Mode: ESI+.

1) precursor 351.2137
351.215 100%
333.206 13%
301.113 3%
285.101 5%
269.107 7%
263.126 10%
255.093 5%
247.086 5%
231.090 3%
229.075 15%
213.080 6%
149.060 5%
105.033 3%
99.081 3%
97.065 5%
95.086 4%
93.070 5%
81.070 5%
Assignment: Likely formula C18H32O5 ([M+Na]+, ion C18H32NaO5+). tR 4.8 min.

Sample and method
Species: Homo sapiens
MS platform: Q Exactive
Sample: extract: ethanol-water (1:1); time: day 11; material: nasal cavity swab; treatment: bacteriophage therapy with antibiotics; clinical group: Staphylococcus aureus device infection; method: C18 reverse phase, positive ESI, Q Exactive
Title: Bacteriophage
Repository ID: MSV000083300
